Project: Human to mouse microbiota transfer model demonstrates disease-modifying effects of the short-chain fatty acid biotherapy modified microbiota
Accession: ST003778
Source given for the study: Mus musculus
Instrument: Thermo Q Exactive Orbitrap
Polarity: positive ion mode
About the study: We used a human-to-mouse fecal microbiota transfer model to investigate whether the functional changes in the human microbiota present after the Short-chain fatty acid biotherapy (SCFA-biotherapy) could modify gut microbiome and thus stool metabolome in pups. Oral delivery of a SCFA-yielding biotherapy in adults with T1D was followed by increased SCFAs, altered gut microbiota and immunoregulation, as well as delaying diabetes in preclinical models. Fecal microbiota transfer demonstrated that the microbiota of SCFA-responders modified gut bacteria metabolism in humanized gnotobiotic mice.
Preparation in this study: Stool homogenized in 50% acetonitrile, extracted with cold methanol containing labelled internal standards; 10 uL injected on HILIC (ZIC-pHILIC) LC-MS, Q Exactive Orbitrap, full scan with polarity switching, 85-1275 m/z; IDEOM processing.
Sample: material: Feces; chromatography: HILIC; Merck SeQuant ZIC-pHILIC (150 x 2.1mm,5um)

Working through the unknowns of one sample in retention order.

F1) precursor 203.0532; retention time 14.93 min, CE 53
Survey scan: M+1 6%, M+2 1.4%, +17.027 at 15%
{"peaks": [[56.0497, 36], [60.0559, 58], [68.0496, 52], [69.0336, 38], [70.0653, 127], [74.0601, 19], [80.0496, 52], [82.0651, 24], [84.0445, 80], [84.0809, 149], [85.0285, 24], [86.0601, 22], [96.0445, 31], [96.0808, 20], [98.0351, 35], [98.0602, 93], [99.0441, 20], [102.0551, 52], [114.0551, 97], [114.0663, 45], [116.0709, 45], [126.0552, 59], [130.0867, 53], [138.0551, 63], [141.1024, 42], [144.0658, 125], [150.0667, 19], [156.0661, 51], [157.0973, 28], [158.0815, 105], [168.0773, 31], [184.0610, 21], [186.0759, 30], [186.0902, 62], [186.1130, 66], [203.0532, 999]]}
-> By mass alone: 138.0551 C7H8NO2+, 126.0552 C6H8NO2+, 99.0441 C5H7O2+, 98.0602 C5H8NO+, 98.0351 C3H4N3O+, 96.0445 C5H6NO+, 85.0285 C4H5O2+, 84.0445 C4H6NO+, 82.0651 C5H8N+, 80.0496 C5H6N+, 69.0336 C4H5O+, 68.0496 C4H6N+, 56.0497 C3H6N+. Possible markers: 84.0445 (glutamate or glutamine fragment). Formula: undetermined. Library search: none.

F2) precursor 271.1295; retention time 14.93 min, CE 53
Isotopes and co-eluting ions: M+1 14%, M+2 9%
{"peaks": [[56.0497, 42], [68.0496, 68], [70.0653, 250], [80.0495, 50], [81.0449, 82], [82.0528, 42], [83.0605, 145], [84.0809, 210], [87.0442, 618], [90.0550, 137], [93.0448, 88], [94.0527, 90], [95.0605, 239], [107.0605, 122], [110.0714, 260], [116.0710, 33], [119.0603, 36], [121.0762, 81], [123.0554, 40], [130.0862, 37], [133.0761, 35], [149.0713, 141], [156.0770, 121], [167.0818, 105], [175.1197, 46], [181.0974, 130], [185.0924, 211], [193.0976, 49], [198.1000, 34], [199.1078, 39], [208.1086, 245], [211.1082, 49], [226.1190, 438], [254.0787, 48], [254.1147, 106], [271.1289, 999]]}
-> Precursor loses C8H13NO5 to 68.0496. By mass alone: 167.0818 C8H11N2O2+, 133.0761 C8H9N2+, 130.0862 C6H12NO2+, 123.0554 C6H7N2O+, 121.0762 C7H9N2+, 119.0603 C7H7N2+, 116.0710 C5H10NO2+, 110.0714 C5H8N3+, 107.0605 C6H7N2+, 95.0605 C5H7N2+, 93.0448 C5H5N2+, 90.0550 C3H8NO2+, 87.0442 C4H7O2+, 84.0809 C5H10N+, 83.0605 C4H7N2+, 81.0449 C4H5N2+, 80.0495 C5H6N+, 70.0653 C4H8N+, 68.0496 C4H6N+, 56.0497 C3H6N+. Possible markers: 110.0714 (histidine immonium), 84.0809 (lysine or pipecolate immonium), 70.0653 (proline immonium). Formula: undetermined. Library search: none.

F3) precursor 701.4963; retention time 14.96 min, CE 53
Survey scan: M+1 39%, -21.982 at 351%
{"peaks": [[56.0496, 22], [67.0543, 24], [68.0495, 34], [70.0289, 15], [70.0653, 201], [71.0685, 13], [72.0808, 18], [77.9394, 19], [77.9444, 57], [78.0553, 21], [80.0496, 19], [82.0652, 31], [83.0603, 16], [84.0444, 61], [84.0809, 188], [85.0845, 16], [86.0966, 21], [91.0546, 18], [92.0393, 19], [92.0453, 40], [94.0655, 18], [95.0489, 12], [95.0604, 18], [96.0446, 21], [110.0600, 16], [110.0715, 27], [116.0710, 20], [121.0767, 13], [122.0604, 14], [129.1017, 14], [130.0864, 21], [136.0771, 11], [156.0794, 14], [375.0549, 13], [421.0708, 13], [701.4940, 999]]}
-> By mass alone: 130.0864 C6H12NO2+, 122.0604 C7H8NO+, 121.0767 C7H9N2+, 116.0710 C5H10NO2+, 110.0715 C5H8N3+, 110.0600 C6H8NO+, 96.0446 C5H6NO+, 95.0604 C5H7N2+, 95.0489 C6H7O+, 94.0655 C6H8N+, 91.0546 C7H7+, 86.0966 C5H12N+, 84.0809 C5H10N+, 84.0444 C4H6NO+, 83.0603 C4H7N2+, 82.0652 C5H8N+, 80.0496 C5H6N+, 78.0553 C2H8NO2+, 72.0808 C4H10N+, 70.0653 C4H8N+, 70.0289 C3H4NO+, 68.0495 C4H6N+, 67.0543 C5H7+, 56.0496 C3H6N+. Possible markers: 84.0809 (lysine or pipecolate immonium), 84.0444 (glutamate or glutamine fragment), 70.0653 (proline immonium). Formula: undetermined. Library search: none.

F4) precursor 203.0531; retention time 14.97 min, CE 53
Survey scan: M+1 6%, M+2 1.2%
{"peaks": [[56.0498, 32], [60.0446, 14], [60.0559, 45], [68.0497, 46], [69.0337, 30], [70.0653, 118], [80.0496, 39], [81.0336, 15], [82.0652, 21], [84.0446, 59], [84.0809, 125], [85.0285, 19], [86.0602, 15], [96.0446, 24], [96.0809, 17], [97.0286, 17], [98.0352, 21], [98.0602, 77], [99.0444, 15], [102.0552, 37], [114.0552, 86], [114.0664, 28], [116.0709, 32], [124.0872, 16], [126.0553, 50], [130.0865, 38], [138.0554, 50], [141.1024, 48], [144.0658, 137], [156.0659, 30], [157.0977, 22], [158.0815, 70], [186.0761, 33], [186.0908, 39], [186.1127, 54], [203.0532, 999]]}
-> By mass alone: 138.0554 C7H8NO2+, 126.0553 C6H8NO2+, 98.0602 C5H8NO+, 98.0352 C3H4N3O+, 96.0446 C5H6NO+, 84.0446 C4H6NO+, 82.0652 C5H8N+, 80.0496 C5H6N+, 68.0497 C4H6N+, 60.0446 C2H6NO+, 56.0498 C3H6N+. Possible markers: 84.0446 (glutamate or glutamine fragment). Formula: undetermined. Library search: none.

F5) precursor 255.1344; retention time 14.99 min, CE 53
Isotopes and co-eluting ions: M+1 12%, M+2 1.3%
{"peaks": [[56.0498, 31], [67.0544, 53, "C5H7+"], [70.0653, 26], [80.0496, 34], [84.0809, 999, "C5H10N+"], [85.0285, 42, "C4H5O2+"], [85.0842, 52], [87.0442, 36], [108.0445, 73, "C6H6NO+"], [110.0604, 22], [126.0552, 450, "C6H8NO2+"], [127.0588, 25], [130.0865, 326, "C6H12NO2+"], [131.0900, 25], [170.0813, 35], [210.1126, 41, "C11H16NO3+ (loss of CH3NO)"], [255.1342, 637, "C12H19N2O4+ (precursor)"]]}
-> Likely formula C12H18N2O4 ([M+H]+, ion C12H19N2O4+). Class: Carboxylic acids and derivatives. Estimated probability 0.72.
Chance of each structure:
  NC(CCCC[n+]1cc(O)cc(CO)c1)C(=O)O as [M]+, p=12%
  Pyridosine, Cc1cc(=O)c(O)cn1CCCCC(N)C(=O)O as [M+H]+, p=10%
  Cc1c(O)c(=O)ccn1CCCCC(N)C(=O)O as [M+H]+, p=4%
  something else, p=74%

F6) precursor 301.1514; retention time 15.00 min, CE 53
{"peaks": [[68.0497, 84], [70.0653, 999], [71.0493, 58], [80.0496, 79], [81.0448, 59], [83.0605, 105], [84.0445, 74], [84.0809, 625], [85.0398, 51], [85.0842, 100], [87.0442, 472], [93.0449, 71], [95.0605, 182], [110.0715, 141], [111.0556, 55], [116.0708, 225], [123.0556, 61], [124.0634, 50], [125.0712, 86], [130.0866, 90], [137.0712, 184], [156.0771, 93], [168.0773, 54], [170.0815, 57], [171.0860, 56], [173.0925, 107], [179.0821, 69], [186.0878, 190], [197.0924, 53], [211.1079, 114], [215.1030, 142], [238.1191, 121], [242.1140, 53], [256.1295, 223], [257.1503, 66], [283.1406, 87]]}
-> Ranked ion formulas (unconfirmed): C12H21N4O5+ (96% of fragment height). If right, neutral C12H20N4O5, [M+H]+. Under C12H21N4O5+: peaks explained: 283.1406 C12H19N4O4+, 256.1295 C11H18N3O4+, 242.1140 C10H16N3O4+, 238.1191 C11H16N3O3+, 215.1030 C9H15N2O4+, 211.1079 C10H15N2O3+, 197.0924 C9H13N2O3+, 186.0878 C7H12N3O3+, 179.0821 C9H11N2O2+, 173.0925 C7H13N2O3+, 170.0815 C8H12NO3+, 168.0773 C7H10N3O2+, 156.0771 C6H10N3O2+, 137.0712 C7H9N2O+, 130.0866 C6H12NO2+, 125.0712 C6H9N2O+, 123.0556 C6H7N2O+, 116.0708 C5H10NO2+, 111.0556 C5H7N2O+, 110.0715 C5H8N3+, 95.0605 C5H7N2+, 93.0449 C5H5N2+, 87.0442 C4H7O2+, 85.0398 C3H5N2O+, 84.0809 C5H10N+, 84.0445 C4H6NO+, 83.0605 C4H7N2+, 81.0448 C4H5N2+, 80.0496 C5H6N+, 71.0493 C4H7O+, 70.0653 C4H8N+, 68.0497 C4H6N+. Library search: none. The spectrum may be mixed.

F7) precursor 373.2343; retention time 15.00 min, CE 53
{"peaks": [[56.0497, 91, "C3H6N+"], [67.0544, 95, "C5H7+"], [68.0496, 93, "C4H6N+"], [70.0653, 959, "C4H8N+"], [72.0810, 72, "C4H10N+"], [80.0496, 99, "C5H6N+"], [81.0335, 79, "C5H5O+"], [82.0653, 94, "C5H8N+"], [83.0603, 66, "C4H7N2+"], [84.0446, 214, "C4H6NO+"], [84.0809, 999, "C5H10N+"], [94.0654, 60, "C6H8N+"], [95.0606, 101, "C5H7N2+"], [96.0445, 74, "C5H6NO+"], [100.1122, 224, "C6H14N+"], [108.0446, 137, "C6H6NO+"], [110.0715, 84], [111.0443, 113, "C6H7O2+"], [116.0708, 177, "C5H10NO2+"], [128.0706, 150, "C6H10NO2+"], [129.1026, 82, "C6H13N2O+"], [130.0865, 185, "C6H12NO2+"], [140.0711, 75, "C7H10NO2+"], [182.1545, 273, "C11H20NO+"], [209.1054, 58], [210.1493, 584, "C12H20NO2+"], [211.1528, 80], [227.1759, 84, "C12H23N2O2+"], [228.1600, 175, "C12H22NO3+"], [245.0910, 75], [258.1082, 62], [337.2123, 299, "C18H29N2O4+ (loss of 2 H2O)"], [338.2148, 62], [355.2238, 336, "C18H31N2O5+ (loss of H2O)"], [356.2292, 83], [373.2325, 80, "C18H33N2O6+ (precursor)"]]}
-> Likely formula C18H32N2O6 ([M+H]+, ion C18H33N2O6+). Estimated probability 0.80. The spectrum may be mixed.
Chance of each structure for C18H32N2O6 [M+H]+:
  O=C(O)CCCCC(=O)NCCCCCCNC(=O)CCCCC(=O)O, p=26%
  something else, p=74%

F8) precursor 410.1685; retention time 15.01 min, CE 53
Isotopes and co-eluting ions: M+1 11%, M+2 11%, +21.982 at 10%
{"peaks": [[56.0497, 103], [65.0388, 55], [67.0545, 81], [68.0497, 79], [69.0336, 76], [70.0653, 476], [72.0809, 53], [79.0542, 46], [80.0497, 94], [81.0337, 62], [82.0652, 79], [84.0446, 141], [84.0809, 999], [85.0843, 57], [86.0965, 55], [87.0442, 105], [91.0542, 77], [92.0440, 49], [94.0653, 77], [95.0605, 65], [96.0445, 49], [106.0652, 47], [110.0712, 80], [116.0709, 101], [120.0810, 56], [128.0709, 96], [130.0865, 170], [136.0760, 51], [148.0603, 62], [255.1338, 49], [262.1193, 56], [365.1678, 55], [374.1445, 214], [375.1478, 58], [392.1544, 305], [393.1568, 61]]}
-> By mass alone: 136.0760 C8H10NO+, 130.0865 C6H12NO2+, 128.0709 C6H10NO2+, 120.0810 C8H10N+, 116.0709 C5H10NO2+, 110.0712 C5H8N3+, 95.0605 C5H7N2+, 94.0653 C6H8N+, 91.0542 C7H7+, 87.0442 C4H7O2+, 86.0965 C5H12N+, 84.0809 C5H10N+, 84.0446 C4H6NO+, 82.0652 C5H8N+, 81.0337 C5H5O+, 80.0497 C5H6N+, 72.0809 C4H10N+, 70.0653 C4H8N+, 69.0336 C4H5O+, 68.0497 C4H6N+, 67.0545 C5H7+, 65.0388 C5H5+, 56.0497 C3H6N+. Possible markers: 84.0809 (lysine or pipecolate immonium), 70.0653 (proline immonium). Formula: undetermined. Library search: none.

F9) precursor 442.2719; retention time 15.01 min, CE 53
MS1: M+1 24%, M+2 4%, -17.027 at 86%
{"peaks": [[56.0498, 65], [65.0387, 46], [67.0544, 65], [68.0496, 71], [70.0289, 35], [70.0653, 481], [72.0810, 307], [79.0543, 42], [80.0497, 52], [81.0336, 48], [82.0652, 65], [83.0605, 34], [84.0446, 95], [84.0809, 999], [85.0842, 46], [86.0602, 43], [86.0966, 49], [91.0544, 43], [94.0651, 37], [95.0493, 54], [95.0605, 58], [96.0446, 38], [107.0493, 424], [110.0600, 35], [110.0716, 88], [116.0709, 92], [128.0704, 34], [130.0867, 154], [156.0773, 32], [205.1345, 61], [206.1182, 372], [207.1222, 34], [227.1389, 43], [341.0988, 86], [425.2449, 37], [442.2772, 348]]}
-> By mass alone: 130.0867 C6H12NO2+, 116.0709 C5H10NO2+, 110.0716 C5H8N3+, 107.0493 C7H7O+, 95.0605 C5H7N2+, 95.0493 C6H7O+, 84.0809 C5H10N+, 84.0446 C4H6NO+, 82.0652 C5H8N+, 80.0497 C5H6N+, 72.0810 C4H10N+, 70.0653 C4H8N+, 68.0496 C4H6N+, 67.0544 C5H7+, 56.0498 C3H6N+. Possible markers: 84.0809 (lysine or pipecolate immonium), 70.0653 (proline immonium). Ranked ion formulas (unconfirmed): C25H36N3O4+ (96% of fragment height). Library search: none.

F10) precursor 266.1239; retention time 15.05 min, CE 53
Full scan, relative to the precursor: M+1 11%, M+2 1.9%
{"peaks": [[65.0387, 44, "C5H5+"], [68.0497, 46, "C4H6N+"], [69.0337, 140, "C4H5O+"], [70.0653, 308, "C4H8N+"], [72.0446, 25], [80.0495, 30], [81.0336, 27], [84.0809, 101, "C5H10N+"], [85.0286, 26], [86.0601, 145, "C4H8NO+"], [87.0442, 247, "C4H7O2+"], [92.0496, 38], [96.0445, 30], [97.0285, 68, "C5H5O2+"], [98.0602, 424, "C5H8NO+"], [99.0637, 24], [104.0708, 39], [110.0603, 24], [116.0708, 983, "C5H10NO2+"], [117.0743, 59], [120.0446, 228, "C7H6NO+"], [127.0393, 22], [128.0708, 51, "C6H10NO2+"], [130.0863, 21], [140.0711, 24], [144.0659, 21], [164.0706, 36], [182.0816, 157, "C9H12NO3+ (loss of CH8O4)"], [194.0815, 51, "C10H12NO3+ (loss of H8O4)"], [212.0928, 46, "C10H14NO4+ (loss of 3 H2O)"], [230.1026, 184, "C10H16NO5+ (loss of 2 H2O)"], [231.1056, 26], [248.1132, 999, "C10H18NO6+ (loss of H2O)"], [249.1166, 125], [266.1240, 779, "C10H20NO7+ (precursor)"]]}
-> [M+H]+ of C10H19NO7; a weak lead is 1-[(3-carboxypropyl)amino]-1-deoxy-fructofuranose, O=C(O)CCCNCC1(O)OC(CO)C(O)C1O or something close to it. Class: Carboxylic acids and derivatives. Estimated probability 0.50.
Chance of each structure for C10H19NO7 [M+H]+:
  1-[(3-carboxypropyl)amino]-1-deoxy-fructofuranose, O=C(O)CCCNCC1(O)OC(CO)C(O)C1O, p=29%
  O=C(O)CCCNCC1(O)OCC(O)C(O)C1O, p=3%
  something else, p=68%

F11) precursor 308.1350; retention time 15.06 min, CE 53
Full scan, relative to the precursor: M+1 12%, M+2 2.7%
{"peaks": [[67.0545, 81, "C5H7+"], [68.0497, 201, "C4H6N+"], [69.0337, 84, "C4H5O+"], [70.0653, 309, "C4H8N+"], [80.0496, 81, "C5H6N+"], [81.0336, 105, "C5H5O+"], [84.0445, 293, "C4H6NO+"], [84.0809, 999, "C5H10N+"], [85.0286, 104, "C4H5O2+"], [94.0654, 101, "C6H8N+"], [96.0445, 82, "C5H6NO+"], [97.0285, 148, "C5H5O2+"], [98.0602, 61, "C5H8NO+"], [102.0551, 68, "C4H8NO2+"], [102.0914, 109, "C5H12NO+"], [110.0715, 70], [112.0508, 140], [113.0543, 72], [114.0552, 135, "C5H8NO2+"], [116.0709, 63, "C5H10NO2+"], [130.0502, 108, "C5H8NO3+"], [130.0866, 315, "C6H12NO2+"], [136.0760, 97, "C8H10NO+"], [142.0500, 72, "C6H8NO3+"], [148.0607, 158, "C5H10NO4+"], [160.0609, 233, "C6H10NO4+"], [180.0663, 65, "C9H10NO3+"], [182.0816, 248, "C9H12NO3+"], [208.0611, 114, "C10H10NO4+"], [226.0715, 391, "C10H12NO5+ (loss of C2H10O3)"], [246.0979, 88, "C10H16NO6+ (loss of C2H6O2)"], [273.1166, 67], [274.0928, 209, "C11H16NO7+ (loss of CH6O)"], [291.1273, 120], [292.1031, 757, "C11H18NO8+ (loss of CH4)"], [293.1078, 109]]}
-> Likely formula C12H21NO8 ([M+H]+, ion C12H22NO8+). This scan alone may not settle the call. Estimated probability 0.72.

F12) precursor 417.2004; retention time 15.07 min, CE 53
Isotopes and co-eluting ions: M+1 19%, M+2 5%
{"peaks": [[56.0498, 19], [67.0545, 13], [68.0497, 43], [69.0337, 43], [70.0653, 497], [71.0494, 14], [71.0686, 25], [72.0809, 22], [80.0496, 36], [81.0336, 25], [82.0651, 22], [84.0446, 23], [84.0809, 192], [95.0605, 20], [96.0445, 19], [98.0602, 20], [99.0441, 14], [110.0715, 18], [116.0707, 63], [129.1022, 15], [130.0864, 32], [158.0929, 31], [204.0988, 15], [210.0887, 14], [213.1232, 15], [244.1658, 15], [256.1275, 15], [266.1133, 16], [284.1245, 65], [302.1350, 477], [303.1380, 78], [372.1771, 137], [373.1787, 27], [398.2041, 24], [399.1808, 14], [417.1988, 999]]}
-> By mass alone: 158.0929 C6H12N3O2+, 130.0864 C6H12NO2+, 116.0707 C5H10NO2+, 84.0809 C5H10N+, 81.0336 C5H5O+, 80.0496 C5H6N+, 70.0653 C4H8N+, 69.0337 C4H5O+, 68.0497 C4H6N+. Possible markers: 84.0809 (lysine or pipecolate immonium), 70.0653 (proline immonium). Formula: undetermined. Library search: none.

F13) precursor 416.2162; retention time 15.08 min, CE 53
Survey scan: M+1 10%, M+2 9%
{"peaks": [[56.0499, 29], [67.0544, 30], [68.0497, 90, "C4H6N+"], [69.0337, 77, "C4H5O+"], [70.0653, 999, "C4H8N+"], [71.0492, 24], [72.0810, 53, "C4H10N+"], [80.0496, 62, "C5H6N+"], [81.0335, 37], [82.0652, 36], [83.0605, 29], [84.0446, 43, "C4H6NO+"], [84.0809, 313, "C5H10N+"], [86.0602, 34], [92.0421, 24], [94.0651, 27], [95.0604, 45, "C5H7N2+"], [96.0445, 27], [98.0602, 40, "C5H8NO+"], [110.0717, 41, "C5H8N3+"], [116.0708, 141, "C5H10NO2+"], [130.0867, 86, "C6H12NO2+"], [158.0928, 58, "C6H12N3O2+"], [198.0886, 26], [204.0979, 33], [210.0880, 30], [213.1239, 32], [241.1302, 39], [255.1433, 23], [266.1148, 36], [284.1245, 123, "C12H18N3O5+"], [302.1349, 969], [372.1770, 276], [398.2045, 64, "C20H29N3NaO4+ (loss of H2O)"], [399.1837, 33], [416.2143, 345, "C20H31N3NaO5+ (precursor)"]]}
-> Best ion formula, uncertain: C20H31N3NaO5+. The call may need more than this one scan. Estimated probability 0.51.

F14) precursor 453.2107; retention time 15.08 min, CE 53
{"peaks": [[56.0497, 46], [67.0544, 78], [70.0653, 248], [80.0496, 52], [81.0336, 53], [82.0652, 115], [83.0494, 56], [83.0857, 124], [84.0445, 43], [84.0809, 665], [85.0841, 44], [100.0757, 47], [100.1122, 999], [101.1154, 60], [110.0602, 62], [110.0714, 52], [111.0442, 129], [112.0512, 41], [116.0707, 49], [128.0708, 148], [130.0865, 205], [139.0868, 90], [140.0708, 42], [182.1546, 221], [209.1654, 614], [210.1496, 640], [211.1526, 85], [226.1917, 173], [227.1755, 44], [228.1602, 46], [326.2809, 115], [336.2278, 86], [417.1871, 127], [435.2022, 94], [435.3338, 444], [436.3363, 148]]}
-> By mass alone: 139.0868 C7H11N2O+, 130.0865 C6H12NO2+, 128.0708 C6H10NO2+, 111.0442 C6H7O2+, 110.0714 C5H8N3+, 110.0602 C6H8NO+, 100.1122 C6H14N+, 84.0809 C5H10N+, 83.0857 C6H11+, 83.0494 C5H7O+, 82.0652 C5H8N+, 81.0336 C5H5O+, 80.0496 C5H6N+, 70.0653 C4H8N+, 67.0544 C5H7+. Possible markers: 84.0809 (lysine or pipecolate immonium), 70.0653 (proline immonium). Formula: undetermined. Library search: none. The spectrum may be mixed.

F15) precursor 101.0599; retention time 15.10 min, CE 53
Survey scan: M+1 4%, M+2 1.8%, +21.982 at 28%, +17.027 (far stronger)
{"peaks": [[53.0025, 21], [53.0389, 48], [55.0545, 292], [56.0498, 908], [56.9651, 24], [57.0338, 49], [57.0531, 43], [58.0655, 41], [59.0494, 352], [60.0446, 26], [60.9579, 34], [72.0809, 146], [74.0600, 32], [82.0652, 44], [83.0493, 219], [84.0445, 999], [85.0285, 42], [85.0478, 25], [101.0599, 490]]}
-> Likely formula C5H8O2 ([M+H]+, ion C5H9O2+). Some main peaks are unassigned, so the spectrum may be mixed.

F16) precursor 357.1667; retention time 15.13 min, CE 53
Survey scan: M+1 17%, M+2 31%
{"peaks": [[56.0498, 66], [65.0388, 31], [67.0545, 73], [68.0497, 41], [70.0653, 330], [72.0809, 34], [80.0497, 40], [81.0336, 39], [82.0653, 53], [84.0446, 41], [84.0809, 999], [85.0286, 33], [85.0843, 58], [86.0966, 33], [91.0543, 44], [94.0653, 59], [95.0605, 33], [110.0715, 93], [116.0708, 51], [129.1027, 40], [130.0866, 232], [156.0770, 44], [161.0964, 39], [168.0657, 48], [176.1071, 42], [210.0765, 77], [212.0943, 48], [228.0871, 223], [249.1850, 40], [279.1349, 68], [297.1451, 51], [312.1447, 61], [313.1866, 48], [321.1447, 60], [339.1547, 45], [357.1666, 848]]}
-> Ranked ion formulas (unconfirmed): C16H25N2O7+ (88% of fragment height). If right, neutral C16H24N2O7, [M+H]+. Under C16H25N2O7+: fragment formulas: 339.1547 C16H23N2O6+, 321.1447 C16H21N2O5+, 312.1447 C15H22NO6+, 297.1451 C14H21N2O5+, 279.1349 C14H19N2O4+, 228.0871 C10H14NO5+, 210.0765 C10H12NO4+, 176.1071 C11H14NO+, 168.0657 C8H10NO3+, 130.0866 C6H12NO2+, 129.1027 C6H13N2O+, 116.0708 C5H10NO2+, 94.0653 C6H8N+, 91.0543 C7H7+, 84.0809 C5H10N+, 84.0446 C4H6NO+, 82.0653 C5H8N+, 70.0653 C4H8N+, 68.0497 C4H6N+, 67.0545 C5H7+, 56.0498 C3H6N+. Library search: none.
